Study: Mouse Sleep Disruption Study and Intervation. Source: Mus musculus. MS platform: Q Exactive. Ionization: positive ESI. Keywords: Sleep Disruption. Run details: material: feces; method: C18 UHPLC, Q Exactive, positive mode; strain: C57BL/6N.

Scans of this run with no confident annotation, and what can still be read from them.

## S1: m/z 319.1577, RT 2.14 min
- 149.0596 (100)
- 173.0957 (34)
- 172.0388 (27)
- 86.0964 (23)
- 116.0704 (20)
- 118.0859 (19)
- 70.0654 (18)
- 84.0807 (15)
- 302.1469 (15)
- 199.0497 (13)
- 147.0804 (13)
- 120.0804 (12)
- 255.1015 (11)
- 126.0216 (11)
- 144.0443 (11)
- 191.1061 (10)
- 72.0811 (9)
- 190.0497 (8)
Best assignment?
By mass alone: 120.0804 C8H10N+, 118.0859 C5H12NO2+, 116.0704 C5H10NO2+, 86.0964 C5H12N+, 84.0807 C5H10N+, 72.0811 C4H10N+, 70.0654 C4H8N+. Commonly read as 86.0964 (leucine or isoleucine immonium), 84.0807 (lysine or pipecolate immonium), 70.0654 (proline immonium), though other structures fit.

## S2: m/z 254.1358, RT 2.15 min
- 254.1359 (100) C11H21NNaO4+ (precursor)
- 236.0373 (10)
- 95.0855 (3) C7H11+
- 84.0808 (3) C5H10N+
- 81.0699 (3) C6H9+
- 135.1166 (2) C10H15+
- 93.0698 (2) C7H9+
- 107.0853 (2) C8H11+
- 109.1010 (2) C8H13+
- 105.0696 (2) C8H9+
- 83.0855 (2) C6H11+
- 235.1679 (1)
- 133.1006 (1) C10H13+
- 173.1325 (1)
- 190.0320 (1)
- 109.0648 (1) C7H9O+
- 83.0490 (1) C5H7O+
- 110.0709 (1)
Which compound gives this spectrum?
Tentative composition C11H21NNaO4+. Another ion of the same compound would help confirm this.

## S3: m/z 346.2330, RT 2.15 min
- 187.1438 (100) C9H19N2O2+
- 86.0964 (20) C5H12N+
- 215.1389 (20) C10H19N2O3+
- 204.0653 (19)
- 101.0709 (14) C4H9N2O+
- 188.1477 (11)
- 140.0704 (7) C7H10NO2+
- 74.0602 (7) C3H8NO+
- 142.1228 (6) C8H16NO+
- 172.0394 (4) C10H6NO2+
- 143.1174 (4) C7H15N2O+
- 122.0597 (4) C7H8NO+
- 205.0690 (4)
- 84.0808 (3)
- 84.0444 (3)
- 137.0597 (3)
- 206.0815 (3)
- 113.1071 (3)
Which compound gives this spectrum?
Tentatively Thr-Leu-Ile, CCC(C)C(NC(=O)C(CC(C)C)NC(=O)C(N)C(C)O)C(=O)O or a related isomer (C16H31N3O5, [M+H]+). Likely class: Polypeptides.
Chance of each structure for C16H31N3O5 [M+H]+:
  Thr-Ile-Ile, CCC(C)C(NC(=O)C(NC(=O)C(N)C(C)O)C(C)CC)C(=O)O, p=0.18
  Thr-Leu-Ile, CCC(C)C(NC(=O)C(CC(C)C)NC(=O)C(N)C(C)O)C(=O)O, p=0.05
  Thr-Ile-Leu, CCC(C)C(NC(=O)C(N)C(C)O)C(=O)NC(CC(C)C)C(=O)O, p=0.04
  something else, p=0.73

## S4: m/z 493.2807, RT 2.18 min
- 493.2806 (100) C28H37N4O4+ (precursor)
- 265.0854 (55) C17H13O3+
- 155.1177 (42) C8H15N2O+
- 251.0696 (25) C16H11O3+
- 98.0965 (18) C6H12N+
- 119.0490 (18) C8H7O+
- 229.2023 (17) C11H25N4O+
- 86.0964 (14) C5H12N+
- 70.0654 (14) C4H8N+
- 100.0756 (13) C5H10NO+
- 112.1120 (12) C7H14N+
- 84.0807 (11) C5H10N+
- 214.1909 (11) C11H24N3O+
- 266.0885 (10)
- 129.1385 (10) C7H17N2+
- 120.0572 (9) C8H8O+•
- 72.0809 (9) C4H10N+
- 464.2525 (9) C27H34N3O4+ loss of CH3N
What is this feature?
Tentatively O=C1C2c3cc(ccc3OC2c2ccc(O)cc2)C2CC(O)=NCCCN1CCCCNCCCN2 or a related isomer (C28H36N4O4, [M+H]+).
Chance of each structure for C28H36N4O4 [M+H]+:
  O=C1C2c3cc(ccc3OC2c2ccc(O)cc2)C2CC(O)=NCCCN1CCCCNCCCN2, p=0.35
  O=C1CC2NCCCNCCCCN(CCCN1)C(=O)C=Cc1ccc(O)c(c1)Oc1ccc2cc1, p=0.12
  O=C1CC2NCCCNCCCCN(CCCN1)C(=O)C1c3c(cccc32)OC1c1ccc(O)cc1, p=0.11
  O=C1CC2NCCCCNCCCN(CCCN1)C(=O)C1c3cc2ccc3OC1c1ccc(O)cc1, p=0.06
  something else, p=0.36

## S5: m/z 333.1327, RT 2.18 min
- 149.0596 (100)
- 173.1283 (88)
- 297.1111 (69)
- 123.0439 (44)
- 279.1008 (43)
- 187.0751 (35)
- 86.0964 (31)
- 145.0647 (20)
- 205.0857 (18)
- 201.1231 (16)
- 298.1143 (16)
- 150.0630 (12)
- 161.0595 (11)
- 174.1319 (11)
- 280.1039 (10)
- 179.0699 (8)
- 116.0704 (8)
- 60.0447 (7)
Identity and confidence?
Precursor loses 2 H2O to 297.1111, 3 H2O to 279.1008, C6H10O4 to 187.0751. By mass alone: 116.0704 C5H10NO2+, 86.0964 C5H12N+, 60.0447 C2H6NO+. Commonly read as 86.0964 (leucine or isoleucine immonium), though other structures fit.

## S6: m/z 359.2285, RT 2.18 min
- 86.0965 (100) C5H12N+
- 200.1391 (67) C9H18N3O2+
- 70.0654 (34) C4H8N+
- 228.1341 (20) C10H18N3O3+
- 183.1128 (18) C9H15N2O2+
- 155.1176 (17) C8H15N2O+
- 213.1234 (15) C10H17N2O3+
- 120.0807 (10) C8H10N+
- 217.1339 (10) C13H17N2O+
- 141.1022 (9) C7H13N2O+
- 185.1646 (9) C10H21N2O+
- 72.0810 (9) C4H10N+
- 116.0705 (8) C5H10NO2+
- 201.1425 (8)
- 201.1234 (7) C9H17N2O3+
- 245.1313 (7)
- 132.1015 (6) C6H14NO2+
- 84.0808 (5) C5H10N+
Identity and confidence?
Tentatively Asn-Leu-Ile, CCC(C)C(NC(=O)C(CC(C)C)NC(=O)C(N)CC(N)=O)C(=O)O or a related isomer (C16H30N4O5, [M+H]+). Likely class: Polypeptides.

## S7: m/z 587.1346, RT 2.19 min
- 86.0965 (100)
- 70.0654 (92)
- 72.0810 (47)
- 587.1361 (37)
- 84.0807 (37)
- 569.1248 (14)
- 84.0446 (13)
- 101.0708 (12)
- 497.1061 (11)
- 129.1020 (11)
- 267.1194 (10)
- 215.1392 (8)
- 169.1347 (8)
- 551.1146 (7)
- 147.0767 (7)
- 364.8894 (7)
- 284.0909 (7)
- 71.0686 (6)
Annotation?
Tentative formulas, best first: C23H27N2O16+ (87% of fragment height). Precursor loses H2O to 569.1248. By mass alone: 101.0708 C4H9N2O+, 86.0965 C5H12N+, 84.0807 C5H10N+, 84.0446 C4H6NO+, 72.0810 C4H10N+, 70.0654 C4H8N+. Commonly read as 86.0965 (leucine or isoleucine immonium), 84.0807 (lysine or pipecolate immonium), 70.0654 (proline immonium), though other structures fit.

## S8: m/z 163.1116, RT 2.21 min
- 163.1116 (100) C11H15O+ (precursor)
- 139.9820 (71)
- 135.1167 (48) C10H15+ loss of CO
- 119.0854 (41) C9H11+ loss of C2H4O
- 93.0698 (28) C7H9+ loss of C4H6O
- 142.0462 (27)
- 121.0409 (27)
- 107.0854 (23) C8H11+ loss of C3H4O
- 116.9660 (22)
- 145.1011 (21) C11H13+ loss of H2O
- 130.0462 (21)
- 79.0544 (21) C6H7+ loss of C5H8O
- 121.1011 (21)
- 80.9452 (15)
- 84.9598 (15)
- 151.0515 (14)
- 56.9652 (12)
- 81.0700 (12) C6H9+ loss of C5H6O
Identity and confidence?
Composition C11H15O+; not identified further.
